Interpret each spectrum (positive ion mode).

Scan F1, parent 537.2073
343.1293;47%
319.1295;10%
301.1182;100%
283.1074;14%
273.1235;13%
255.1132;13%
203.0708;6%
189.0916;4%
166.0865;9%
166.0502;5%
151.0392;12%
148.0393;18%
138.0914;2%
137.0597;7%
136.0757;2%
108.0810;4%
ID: Small ions: 166.0865 C9H12NO2+. Tentative formulas, best first: C25H33N2O11+, score 0.12. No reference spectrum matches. Elutes at 2.6 min.

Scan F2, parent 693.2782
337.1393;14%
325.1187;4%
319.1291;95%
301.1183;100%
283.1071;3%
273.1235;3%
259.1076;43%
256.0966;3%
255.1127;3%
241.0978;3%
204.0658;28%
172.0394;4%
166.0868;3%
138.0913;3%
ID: Tentative composition C35H41N4O11+. Class: Tetrapyrroles and derivatives. Elutes at 2.6 min.
Assigned peaks: 337.1393: C16H21N2O6+; 319.1291: C16H19N2O5+; 301.1183: C16H17N2O4+; 259.1076: C14H15N2O3+; 204.0658: C11H10NO3+

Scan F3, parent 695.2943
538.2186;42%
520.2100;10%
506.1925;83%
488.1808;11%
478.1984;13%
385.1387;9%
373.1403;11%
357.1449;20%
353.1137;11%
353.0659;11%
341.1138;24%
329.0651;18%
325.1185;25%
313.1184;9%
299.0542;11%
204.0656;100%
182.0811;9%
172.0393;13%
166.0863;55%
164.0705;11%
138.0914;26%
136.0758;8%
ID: Likely formula C35H42N4O11 ([M+H]+, ion C35H43N4O11+). Elutes at 2.7 min.
Assigned peaks: 538.2186: C28H32N3O8+ loss of C7H11NO3; 506.1925: C27H28N3O7+ loss of C8H15NO4; 488.1808: C27H26N3O6+; 478.1984: C26H28N3O6+; 385.1387: C20H21N2O6+; 373.1403: C19H21N2O6+; 357.1449: C19H21N2O5+; 353.1137: C19H17N2O5+; 341.1138: C18H17N2O5+; 329.0651: C17H13O7+; 325.1185: C18H17N2O4+; 313.1184: C17H17N2O4+; 299.0542: C16H11O6+; 204.0656: C11H10NO3+; 182.0811: C9H12NO3+; 172.0393: C10H6NO2+; 166.0863: C9H12NO2+; 164.0705: C9H10NO2+; 138.0914: C8H12NO+; 136.0758: C8H10NO+

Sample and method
Sample origin: Cucumis melo
MS platform: Q Exactive
Treatment: Pseudomonas 1606
Material: leaf 5
Data set: bacterized plants
